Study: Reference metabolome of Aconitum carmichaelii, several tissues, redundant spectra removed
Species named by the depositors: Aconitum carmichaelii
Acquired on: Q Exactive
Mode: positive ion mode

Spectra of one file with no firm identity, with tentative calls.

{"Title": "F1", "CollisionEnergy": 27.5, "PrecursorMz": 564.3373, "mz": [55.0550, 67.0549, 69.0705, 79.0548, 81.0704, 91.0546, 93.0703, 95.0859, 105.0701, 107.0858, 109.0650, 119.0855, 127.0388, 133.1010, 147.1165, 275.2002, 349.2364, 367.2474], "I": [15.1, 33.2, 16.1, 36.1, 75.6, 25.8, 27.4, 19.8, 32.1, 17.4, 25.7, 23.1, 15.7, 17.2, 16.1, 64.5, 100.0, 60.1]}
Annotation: Ion formula C27H50NO11+; adduct and structure open.
Peak formulas, by exact mass: 55.0550 C4H7+ | 67.0549 C5H7+ | 69.0705 C5H9+ | 79.0548 C6H7+ | 81.0704 C6H9+ | 91.0546 C7H7+ | 93.0703 C7H9+ | 95.0859 C7H11+ | 105.0701 C8H9+ | 107.0858 C8H11+ | 109.0650 C7H9O+ | 119.0855 C9H11+ | 127.0388 C6H7O3+ | 133.1010 C10H13+ | 147.1165 C11H15+ | 275.2002 C18H27O2+ | 367.2474 C21H35O5+

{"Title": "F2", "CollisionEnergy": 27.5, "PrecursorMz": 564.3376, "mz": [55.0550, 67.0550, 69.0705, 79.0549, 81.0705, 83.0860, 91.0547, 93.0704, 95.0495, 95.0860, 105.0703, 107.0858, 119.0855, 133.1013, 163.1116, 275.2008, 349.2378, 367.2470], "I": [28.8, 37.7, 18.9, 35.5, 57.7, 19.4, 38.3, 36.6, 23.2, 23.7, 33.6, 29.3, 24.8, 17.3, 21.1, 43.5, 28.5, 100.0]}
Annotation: A weak lead: MGMG 18:3;O2, C27H46O11, [M+NH4]+.
Peak formulas, by exact mass: 55.0550 C4H7+ | 67.0550 C5H7+ | 69.0705 C5H9+ | 79.0549 C6H7+ | 81.0705 C6H9+ | 83.0860 C6H11+ | 91.0547 C7H7+ | 93.0704 C7H9+ | 95.0495 C6H7O+ | 95.0860 C7H11+ | 105.0703 C8H9+ | 107.0858 C8H11+ | 119.0855 C9H11+ | 133.1013 C10H13+ | 163.1116 C11H15O+ | 275.2008 C18H27O2+ | 367.2470 C21H35O5+

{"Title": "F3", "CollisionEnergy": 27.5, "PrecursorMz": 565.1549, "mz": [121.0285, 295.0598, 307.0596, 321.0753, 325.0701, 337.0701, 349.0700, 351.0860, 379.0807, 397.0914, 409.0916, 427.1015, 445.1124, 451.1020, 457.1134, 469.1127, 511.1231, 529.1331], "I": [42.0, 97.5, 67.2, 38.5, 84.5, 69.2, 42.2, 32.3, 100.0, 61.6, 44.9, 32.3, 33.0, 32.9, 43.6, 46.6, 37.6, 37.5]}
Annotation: Ion formula C26H29O14+; adduct and structure open.
Peak formulas, by exact mass: 121.0285 C7H5O2+ | 295.0598 C17H11O5+ | 307.0596 C18H11O5+ | 321.0753 C19H13O5+ | 325.0701 C18H13O6+ | 337.0701 C19H13O6+ | 351.0860 C20H15O6+ | 397.0914 C21H17O8+ | 427.1015 C22H19O9+ | 445.1124 C22H21O10+ | 451.1020 C24H19O9+ | 457.1134 C23H21O10+ | 469.1127 C24H21O10+ (loss of C2H8O4) | 511.1231 C26H23O11+ (loss of 3 H2O) | 529.1331 C26H25O12+ (loss of 2 H2O)

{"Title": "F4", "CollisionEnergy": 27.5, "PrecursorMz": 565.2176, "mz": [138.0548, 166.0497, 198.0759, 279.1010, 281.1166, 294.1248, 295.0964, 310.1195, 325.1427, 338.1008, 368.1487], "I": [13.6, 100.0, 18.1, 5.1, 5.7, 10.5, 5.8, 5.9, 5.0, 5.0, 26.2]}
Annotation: Ranked ion formulas (unconfirmed): C30H33N2O9+, score 0.22.

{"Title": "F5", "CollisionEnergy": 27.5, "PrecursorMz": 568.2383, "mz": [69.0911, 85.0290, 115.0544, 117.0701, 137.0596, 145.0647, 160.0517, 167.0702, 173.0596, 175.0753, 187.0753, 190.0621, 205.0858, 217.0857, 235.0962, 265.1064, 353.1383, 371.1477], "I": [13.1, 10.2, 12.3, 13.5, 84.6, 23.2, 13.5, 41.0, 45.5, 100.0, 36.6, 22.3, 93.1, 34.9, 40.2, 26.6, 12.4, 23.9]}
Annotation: [M+NH4]+ of C27H34O12; a weak lead is Isoeucommin A, COc1cc(C2OCC3C(c4cc(OC)c(O)c(OC)c4)OCC23)ccc1OC1OC(CO)C(O)C(O)C1O or something close to it. Class: Lignan glycosides.
Candidates for C27H34O12 [M+NH4]+, with the chance of each: Eucommin A, COc1cc(C2OCC3C(c4cc(OC)c(OC5OC(CO)C(O)C(O)C5O)c(OC)c4)OCC23)ccc1O (0.16) | Isoeucommin A, COc1cc(C2OCC3C(c4cc(OC)c(O)c(OC)c4)OCC23)ccc1OC1OC(CO)C(O)C(O)C1O (0.08) | something else (0.76)
Peak formulas, by exact mass: 85.0290 C4H5O2+ | 115.0544 C9H7+ | 117.0701 C9H9+ | 137.0596 C8H9O2+ | 145.0647 C10H9O+ | 160.0517 C10H8O2+• | 167.0702 C9H11O3+ | 173.0596 C11H9O2+ | 175.0753 C11H11O2+ | 187.0753 C12H11O2+ | 190.0621 C11H10O3+• | 205.0858 C12H13O3+ | 217.0857 C13H13O3+ | 235.0962 C13H15O4+ | 265.1064 C14H17O5+ | 371.1477 C21H23O6+

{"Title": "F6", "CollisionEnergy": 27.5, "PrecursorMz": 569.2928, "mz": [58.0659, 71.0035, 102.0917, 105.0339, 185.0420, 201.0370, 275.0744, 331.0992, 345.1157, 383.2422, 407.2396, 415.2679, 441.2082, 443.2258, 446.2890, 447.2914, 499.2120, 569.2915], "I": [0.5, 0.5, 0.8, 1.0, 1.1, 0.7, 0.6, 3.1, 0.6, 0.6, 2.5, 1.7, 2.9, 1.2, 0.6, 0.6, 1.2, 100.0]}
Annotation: Mass differences fit C6H10O5 to 407.2396. Low-mass fragments fit 102.0917 C5H12NO+, 58.0659 C3H8N+.

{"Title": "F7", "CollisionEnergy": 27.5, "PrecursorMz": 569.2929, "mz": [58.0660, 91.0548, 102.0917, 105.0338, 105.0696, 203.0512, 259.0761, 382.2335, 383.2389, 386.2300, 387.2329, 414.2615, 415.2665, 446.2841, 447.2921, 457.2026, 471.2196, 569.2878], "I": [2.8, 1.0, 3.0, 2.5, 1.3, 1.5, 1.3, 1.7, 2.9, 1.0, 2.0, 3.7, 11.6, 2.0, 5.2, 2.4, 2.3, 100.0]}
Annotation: Low-mass fragments fit 105.0696 C8H9+, 102.0917 C5H12NO+, 91.0548 C7H7+.

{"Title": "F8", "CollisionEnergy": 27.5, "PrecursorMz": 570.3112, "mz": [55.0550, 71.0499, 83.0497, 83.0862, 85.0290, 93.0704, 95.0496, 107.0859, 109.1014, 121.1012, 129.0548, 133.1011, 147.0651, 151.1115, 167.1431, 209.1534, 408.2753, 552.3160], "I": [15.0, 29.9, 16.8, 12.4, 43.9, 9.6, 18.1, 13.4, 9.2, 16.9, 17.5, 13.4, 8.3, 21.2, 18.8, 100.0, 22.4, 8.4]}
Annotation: Best ion formula, uncertain: C25H48NO13+.
Peak formulas, by exact mass: 55.0550 C4H7+ | 71.0499 C4H7O+ | 83.0497 C5H7O+ | 83.0862 C6H11+ | 85.0290 C4H5O2+ | 93.0704 C7H9+ | 95.0496 C6H7O+ | 107.0859 C8H11+ | 109.1014 C8H13+ | 121.1012 C9H13+ | 129.0548 C6H9O3+ | 133.1011 C10H13+ | 147.0651 C6H11O4+ | 151.1115 C10H15O+ | 167.1431 C11H19O+ | 209.1534 C13H21O2+ | 408.2753 C23H38NO5+

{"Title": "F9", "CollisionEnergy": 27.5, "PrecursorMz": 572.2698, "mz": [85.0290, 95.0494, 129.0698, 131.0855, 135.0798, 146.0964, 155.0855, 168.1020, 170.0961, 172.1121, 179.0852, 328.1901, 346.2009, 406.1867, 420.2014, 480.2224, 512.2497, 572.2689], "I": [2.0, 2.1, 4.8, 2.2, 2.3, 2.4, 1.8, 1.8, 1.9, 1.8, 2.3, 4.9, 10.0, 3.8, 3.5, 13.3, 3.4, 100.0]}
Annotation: Best ion formula, uncertain: C27H42NO12+.
Peak formulas, by exact mass: 85.0290 C4H5O2+ | 95.0494 C6H7O+ | 129.0698 C10H9+ | 131.0855 C10H11+ | 135.0798 C9H11O+ | 146.0964 C10H12N+ | 155.0855 C12H11+ | 168.1020 C9H14NO2+ | 170.0961 C12H12N+ | 172.1121 C12H14N+ | 179.0852 C14H11+ | 328.1901 C20H26NO3+ | 346.2009 C20H28NO4+ | 406.1867 C21H28NO7+ | 420.2014 C22H30NO7+ | 480.2224 C24H34NO9+ (loss of C3H8O3) | 512.2497 C25H38NO10+ (loss of C2H4O2) | 572.2689 C27H42NO12+ precursor

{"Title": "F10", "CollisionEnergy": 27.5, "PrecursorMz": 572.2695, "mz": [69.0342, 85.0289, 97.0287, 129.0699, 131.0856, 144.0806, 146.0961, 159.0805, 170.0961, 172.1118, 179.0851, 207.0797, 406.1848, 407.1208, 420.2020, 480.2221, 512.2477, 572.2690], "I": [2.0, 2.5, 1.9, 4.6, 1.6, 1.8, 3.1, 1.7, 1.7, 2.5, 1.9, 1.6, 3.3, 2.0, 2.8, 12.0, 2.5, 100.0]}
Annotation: Best ion formula, uncertain: C27H42NO12+.
Peak formulas, by exact mass: 69.0342 C4H5O+ | 85.0289 C4H5O2+ | 97.0287 C5H5O2+ | 129.0699 C10H9+ | 131.0856 C10H11+ | 144.0806 C10H10N+ | 146.0961 C10H12N+ | 159.0805 C11H11O+ | 170.0961 C12H12N+ | 172.1118 C12H14N+ | 179.0851 C14H11+ | 406.1848 C21H28NO7+ | 420.2020 C22H30NO7+ | 480.2221 C24H34NO9+ (loss of C3H8O3) | 512.2477 C25H38NO10+ (loss of C2H4O2) | 572.2690 C27H42NO12+ precursor

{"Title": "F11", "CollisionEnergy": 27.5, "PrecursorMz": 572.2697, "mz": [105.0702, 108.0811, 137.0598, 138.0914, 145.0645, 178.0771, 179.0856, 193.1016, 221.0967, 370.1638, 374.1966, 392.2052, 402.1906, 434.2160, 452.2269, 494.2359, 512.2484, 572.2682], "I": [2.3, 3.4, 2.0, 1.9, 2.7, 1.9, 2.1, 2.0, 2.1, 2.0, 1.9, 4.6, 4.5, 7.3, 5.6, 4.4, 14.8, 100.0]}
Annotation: Mass differences fit C2H4O2 to 512.2484. Ranked ion formulas (unconfirmed): C27H42NO12+, score 0.73. If C27H42NO12+: main product ions: 512.2484 C25H38NO10+, 452.2269 C23H34NO8+, 434.2160 C23H32NO7+, 374.1966 C21H28NO5+, 221.0967 C16H13O+, 193.1016 C15H13+, 179.0856 C14H11+, 145.0645 C10H9O+, 137.0598 C8H9O2+, 105.0702 C8H9+.

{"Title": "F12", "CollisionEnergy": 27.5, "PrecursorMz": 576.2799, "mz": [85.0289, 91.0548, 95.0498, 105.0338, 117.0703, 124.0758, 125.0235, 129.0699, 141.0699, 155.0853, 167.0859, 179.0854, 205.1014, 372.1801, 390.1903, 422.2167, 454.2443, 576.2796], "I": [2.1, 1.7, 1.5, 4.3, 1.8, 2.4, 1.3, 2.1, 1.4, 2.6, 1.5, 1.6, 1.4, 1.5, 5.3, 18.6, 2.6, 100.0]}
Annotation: Best ion formula, uncertain: C30H42NO10+.
Peak formulas, by exact mass: 85.0289 C4H5O2+ | 91.0548 C7H7+ | 95.0498 C6H7O+ | 105.0338 C7H5O+ | 117.0703 C9H9+ | 124.0758 C7H10NO+ | 125.0235 C6H5O3+ | 129.0699 C10H9+ | 141.0699 C11H9+ | 155.0853 C12H11+ | 167.0859 C13H11+ | 179.0854 C14H11+ | 205.1014 C16H13+ | 372.1801 C21H26NO5+ | 390.1903 C21H28NO6+ | 422.2167 C22H32NO7+ | 454.2443 C23H36NO8+ | 576.2796 C30H42NO10+ precursor

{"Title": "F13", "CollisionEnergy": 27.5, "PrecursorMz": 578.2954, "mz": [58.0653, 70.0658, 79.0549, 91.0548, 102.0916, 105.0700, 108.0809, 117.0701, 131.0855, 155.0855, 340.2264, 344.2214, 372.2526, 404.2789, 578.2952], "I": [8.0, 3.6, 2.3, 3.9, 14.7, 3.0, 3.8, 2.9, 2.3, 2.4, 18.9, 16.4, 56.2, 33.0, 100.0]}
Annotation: Ranked ion formulas (unconfirmed): C30H44NO10+, score 0.78. If C30H44NO10+: fragments: 404.2789 C24H38NO4+, 372.2526 C23H34NO3+, 344.2214 C21H30NO3+, 340.2264 C22H30NO2+, 155.0855 C12H11+, 131.0855 C10H11+, 117.0701 C9H9+, 105.0700 C8H9+, 91.0548 C7H7+, 79.0549 C6H7+.

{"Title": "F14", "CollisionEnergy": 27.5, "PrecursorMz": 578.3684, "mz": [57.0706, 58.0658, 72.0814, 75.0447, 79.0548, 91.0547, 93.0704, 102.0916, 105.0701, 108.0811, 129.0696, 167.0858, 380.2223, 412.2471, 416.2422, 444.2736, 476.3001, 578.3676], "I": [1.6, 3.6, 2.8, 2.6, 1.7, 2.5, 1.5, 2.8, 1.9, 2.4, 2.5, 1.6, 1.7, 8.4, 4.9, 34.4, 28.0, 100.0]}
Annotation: Ranked ion formulas (unconfirmed): C32H52NO8+, score 0.84. If C32H52NO8+: peaks explained: 476.3001 C27H42NO6+, 444.2736 C26H38NO5+, 416.2422 C24H34NO5+, 167.0858 C13H11+, 129.0696 C10H9+, 105.0701 C8H9+, 93.0704 C7H9+, 91.0547 C7H7+, 79.0548 C6H7+, 75.0447 C3H7O2+, 57.0706 C4H9+.

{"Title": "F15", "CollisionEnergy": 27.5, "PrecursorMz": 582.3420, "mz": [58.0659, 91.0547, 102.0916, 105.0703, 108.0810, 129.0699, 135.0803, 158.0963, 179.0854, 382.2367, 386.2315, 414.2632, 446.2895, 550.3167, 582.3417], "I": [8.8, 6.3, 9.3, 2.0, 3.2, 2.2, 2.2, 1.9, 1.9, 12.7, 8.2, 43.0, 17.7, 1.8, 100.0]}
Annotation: Best ion formula, uncertain: C34H48NO7+.
Peak formulas, by exact mass: 58.0659 C3H8N+ | 91.0547 C7H7+ | 102.0916 C5H12NO+ | 105.0703 C8H9+ | 108.0810 C7H10N+ | 129.0699 C10H9+ | 135.0803 C9H11O+ | 158.0963 C11H12N+ | 179.0854 C14H11+ | 382.2367 C24H32NO3+ | 386.2315 C23H32NO4+ | 414.2632 C25H36NO4+ | 446.2895 C26H40NO5+ | 550.3167 C33H44NO6+ (loss of CH4O) | 582.3417 C34H48NO7+ precursor

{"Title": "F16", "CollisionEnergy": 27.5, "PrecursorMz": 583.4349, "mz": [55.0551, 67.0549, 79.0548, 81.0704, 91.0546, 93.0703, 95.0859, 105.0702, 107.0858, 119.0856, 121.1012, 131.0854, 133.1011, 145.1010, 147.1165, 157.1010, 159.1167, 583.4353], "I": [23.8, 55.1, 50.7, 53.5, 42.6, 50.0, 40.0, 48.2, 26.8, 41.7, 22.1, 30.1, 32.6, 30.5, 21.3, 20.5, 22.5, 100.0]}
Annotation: Best ion formula, uncertain: C37H59O5+.
Peak formulas, by exact mass: 55.0551 C4H7+ | 67.0549 C5H7+ | 79.0548 C6H7+ | 81.0704 C6H9+ | 91.0546 C7H7+ | 93.0703 C7H9+ | 95.0859 C7H11+ | 105.0702 C8H9+ | 107.0858 C8H11+ | 119.0856 C9H11+ | 121.1012 C9H13+ | 131.0854 C10H11+ | 133.1011 C10H13+ | 145.1010 C11H13+ | 147.1165 C11H15+ | 157.1010 C12H13+ | 159.1167 C12H15+ | 583.4353 C37H59O5+ precursor

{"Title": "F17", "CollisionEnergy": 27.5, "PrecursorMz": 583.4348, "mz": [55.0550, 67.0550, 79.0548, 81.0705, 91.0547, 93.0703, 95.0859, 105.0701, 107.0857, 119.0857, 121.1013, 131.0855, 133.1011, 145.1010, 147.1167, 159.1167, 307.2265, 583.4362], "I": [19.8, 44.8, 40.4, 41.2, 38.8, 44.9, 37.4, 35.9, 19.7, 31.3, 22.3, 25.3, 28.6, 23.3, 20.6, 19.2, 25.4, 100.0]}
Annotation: Best ion formula, uncertain: C37H59O5+.
Peak formulas, by exact mass: 55.0550 C4H7+ | 67.0550 C5H7+ | 79.0548 C6H7+ | 81.0705 C6H9+ | 91.0547 C7H7+ | 93.0703 C7H9+ | 95.0859 C7H11+ | 105.0701 C8H9+ | 107.0857 C8H11+ | 119.0857 C9H11+ | 121.1013 C9H13+ | 131.0855 C10H11+ | 133.1011 C10H13+ | 145.1010 C11H13+ | 147.1167 C11H15+ | 159.1167 C12H15+ | 307.2265 C19H31O3+ | 583.4362 C37H59O5+ precursor

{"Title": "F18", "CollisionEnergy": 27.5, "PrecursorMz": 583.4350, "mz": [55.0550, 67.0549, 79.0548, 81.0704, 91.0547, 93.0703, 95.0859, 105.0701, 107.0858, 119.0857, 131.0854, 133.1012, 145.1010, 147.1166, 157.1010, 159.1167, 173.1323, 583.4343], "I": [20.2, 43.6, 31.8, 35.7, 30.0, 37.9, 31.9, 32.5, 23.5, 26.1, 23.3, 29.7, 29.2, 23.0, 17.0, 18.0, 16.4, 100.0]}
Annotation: Best ion formula, uncertain: C37H59O5+.
Peak formulas, by exact mass: 55.0550 C4H7+ | 67.0549 C5H7+ | 79.0548 C6H7+ | 81.0704 C6H9+ | 91.0547 C7H7+ | 93.0703 C7H9+ | 95.0859 C7H11+ | 105.0701 C8H9+ | 107.0858 C8H11+ | 119.0857 C9H11+ | 131.0854 C10H11+ | 133.1012 C10H13+ | 145.1010 C11H13+ | 147.1166 C11H15+ | 157.1010 C12H13+ | 159.1167 C12H15+ | 173.1323 C13H17+ | 583.4343 C37H59O5+ precursor

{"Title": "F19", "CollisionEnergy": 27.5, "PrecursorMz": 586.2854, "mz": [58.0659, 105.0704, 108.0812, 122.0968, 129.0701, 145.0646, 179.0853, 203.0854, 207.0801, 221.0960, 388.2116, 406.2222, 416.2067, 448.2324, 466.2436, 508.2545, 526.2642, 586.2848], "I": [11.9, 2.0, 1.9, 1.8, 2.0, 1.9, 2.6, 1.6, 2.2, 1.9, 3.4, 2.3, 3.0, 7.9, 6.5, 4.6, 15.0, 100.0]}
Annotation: Best ion formula, uncertain: C28H44NO12+.
Candidates for C28H43NO12 [M+H]+, with the chance of each: COCC12CN(C)C3C4C(OC)C1C3(C(OC)CC2O)C1(O)CC2(O)C(OC)C(O)C4(OC(C)=O)C1C2OC(C)=O (0.14) | something else (0.86)
Peak formulas, by exact mass: 58.0659 C3H8N+ | 105.0704 C8H9+ | 108.0812 C7H10N+ | 122.0968 C8H12N+ | 129.0701 C10H9+ | 145.0646 C10H9O+ | 179.0853 C14H11+ | 203.0854 C16H11+ | 207.0801 C15H11O+ | 221.0960 C16H13O+ | 388.2116 C22H30NO5+ | 406.2222 C22H32NO6+ | 448.2324 C24H34NO7+ | 466.2436 C24H36NO8+ | 508.2545 C26H38NO9+ (loss of C2H6O3) | 526.2642 C26H40NO10+ (loss of C2H4O2) | 586.2848 C28H44NO12+ precursor

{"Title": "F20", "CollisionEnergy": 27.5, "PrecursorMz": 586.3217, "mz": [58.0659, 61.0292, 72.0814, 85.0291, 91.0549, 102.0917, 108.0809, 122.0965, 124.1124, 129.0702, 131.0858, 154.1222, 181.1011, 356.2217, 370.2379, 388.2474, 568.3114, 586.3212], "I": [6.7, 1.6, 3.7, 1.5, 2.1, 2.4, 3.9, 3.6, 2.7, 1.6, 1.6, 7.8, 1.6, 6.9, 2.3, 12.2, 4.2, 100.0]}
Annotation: Best ion formula, uncertain: C29H48NO11+.
Peak formulas, by exact mass: 58.0659 C3H8N+ | 61.0292 C2H5O2+ | 72.0814 C4H10N+ | 85.0291 C4H5O2+ | 91.0549 C7H7+ | 102.0917 C5H12NO+ | 108.0809 C7H10N+ | 122.0965 C8H12N+ | 124.1124 C8H14N+ | 129.0702 C10H9+ | 131.0858 C10H11+ | 154.1222 C9H16NO+ | 181.1011 C14H13+ | 388.2474 C23H34NO4+ | 568.3114 C29H46NO10+ (loss of H2O) | 586.3212 C29H48NO11+ precursor

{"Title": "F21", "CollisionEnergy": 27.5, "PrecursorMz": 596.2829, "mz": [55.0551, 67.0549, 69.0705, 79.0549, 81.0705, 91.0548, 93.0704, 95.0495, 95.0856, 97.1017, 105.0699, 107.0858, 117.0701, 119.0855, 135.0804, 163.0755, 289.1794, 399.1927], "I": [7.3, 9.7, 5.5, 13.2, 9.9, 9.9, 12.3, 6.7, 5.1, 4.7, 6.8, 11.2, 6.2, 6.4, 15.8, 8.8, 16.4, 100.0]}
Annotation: Low-mass fragments fit 135.0804 C9H11O+, 119.0855 C9H11+, 117.0701 C9H9+, 107.0858 C8H11+, 105.0699 C8H9+, 95.0856 C7H11+, 95.0495 C6H7O+, 93.0704 C7H9+, 91.0548 C7H7+, 81.0705 C6H9+, 79.0549 C6H7+, 69.0705 C5H9+, 67.0549 C5H7+. Ranked ion formulas (unconfirmed): C26H47NO12P+, score 0.22.

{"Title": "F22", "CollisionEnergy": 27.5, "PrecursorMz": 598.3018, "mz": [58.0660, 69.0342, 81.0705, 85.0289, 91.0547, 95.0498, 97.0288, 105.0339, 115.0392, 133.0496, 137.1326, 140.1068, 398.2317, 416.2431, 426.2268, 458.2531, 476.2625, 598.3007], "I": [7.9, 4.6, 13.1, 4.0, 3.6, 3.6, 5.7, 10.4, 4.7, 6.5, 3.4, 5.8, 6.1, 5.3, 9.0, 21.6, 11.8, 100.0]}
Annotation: Best ion formula, uncertain: C33H44NO9+.
Candidates for C33H43NO9 [M+H]+, with the chance of each: CCN1CC2(COC)CCC(OC)C34C5CC6(O)C(OC)C(OC(C)=O)C(=CC(OC13)C24)C5C6OC(=O)c1ccccc1 (0.15) | CCN1CC2(C)CCC(OC)C34C2C(OC(C)=O)C2(OCOC25CC(OC)C2CC3(O)C5C2OC(=O)c2ccccc2)C14 (0.07) | something else (0.78)
Peak formulas, by exact mass: 58.0660 C3H8N+ | 69.0342 C4H5O+ | 81.0705 C6H9+ | 85.0289 C4H5O2+ | 91.0547 C7H7+ | 95.0498 C6H7O+ | 97.0288 C5H5O2+ | 105.0339 C7H5O+ | 115.0392 C5H7O3+ | 133.0496 C5H9O4+ | 137.1326 C10H17+ | 140.1068 C8H14NO+ | 398.2317 C24H32NO4+ | 416.2431 C24H34NO5+ | 426.2268 C25H32NO5+ | 458.2531 C26H36NO6+ | 598.3007 C33H44NO9+ precursor

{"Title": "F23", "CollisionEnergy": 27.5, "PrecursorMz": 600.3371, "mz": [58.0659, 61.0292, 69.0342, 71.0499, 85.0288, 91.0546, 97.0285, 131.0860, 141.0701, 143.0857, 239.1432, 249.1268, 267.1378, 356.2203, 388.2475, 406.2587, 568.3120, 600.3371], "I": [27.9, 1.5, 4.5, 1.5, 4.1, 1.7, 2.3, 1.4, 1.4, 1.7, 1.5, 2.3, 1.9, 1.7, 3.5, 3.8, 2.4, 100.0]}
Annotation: Best ion formula, uncertain: C30H50NO11+.
Peak formulas, by exact mass: 58.0659 C3H8N+ | 61.0292 C2H5O2+ | 69.0342 C4H5O+ | 71.0499 C4H7O+ | 85.0288 C4H5O2+ | 91.0546 C7H7+ | 97.0285 C5H5O2+ | 131.0860 C10H11+ | 141.0701 C11H9+ | 143.0857 C11H11+ | 239.1432 C17H19O+ | 249.1268 C18H17O+ | 267.1378 C18H19O2+ | 388.2475 C23H34NO4+ | 406.2587 C23H36NO5+ | 568.3120 C29H46NO10+ (loss of CH4O) | 600.3371 C30H50NO11+ precursor

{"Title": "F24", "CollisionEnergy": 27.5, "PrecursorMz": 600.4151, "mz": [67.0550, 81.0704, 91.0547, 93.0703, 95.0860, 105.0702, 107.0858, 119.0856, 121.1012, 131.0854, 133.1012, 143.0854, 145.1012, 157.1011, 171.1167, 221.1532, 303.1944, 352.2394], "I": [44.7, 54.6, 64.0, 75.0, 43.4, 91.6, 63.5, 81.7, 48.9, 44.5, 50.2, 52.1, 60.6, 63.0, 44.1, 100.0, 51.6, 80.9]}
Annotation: Low-mass fragments fit 171.1167 C13H15+, 157.1011 C12H13+, 145.1012 C11H13+, 143.0854 C11H11+, 133.1012 C10H13+, 131.0854 C10H11+, 121.1012 C9H13+, 119.0856 C9H11+, 107.0858 C8H11+, 105.0702 C8H9+, 95.0860 C7H11+, 93.0703 C7H9+, 91.0547 C7H7+, 81.0704 C6H9+, 67.0550 C5H7+.

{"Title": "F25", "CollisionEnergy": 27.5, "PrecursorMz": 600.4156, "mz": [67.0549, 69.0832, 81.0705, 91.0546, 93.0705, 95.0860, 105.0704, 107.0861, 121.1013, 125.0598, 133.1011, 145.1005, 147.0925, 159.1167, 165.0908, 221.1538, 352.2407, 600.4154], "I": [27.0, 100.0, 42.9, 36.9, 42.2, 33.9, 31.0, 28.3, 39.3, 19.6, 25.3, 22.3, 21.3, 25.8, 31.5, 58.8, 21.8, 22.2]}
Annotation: Low-mass fragments fit 159.1167 C12H15+, 147.0925 C9H11N2+, 133.1011 C10H13+, 125.0598 C7H9O2+, 121.1013 C9H13+, 107.0861 C8H11+, 105.0704 C8H9+, 95.0860 C7H11+, 93.0705 C7H9+, 91.0546 C7H7+, 81.0705 C6H9+, 67.0549 C5H7+.
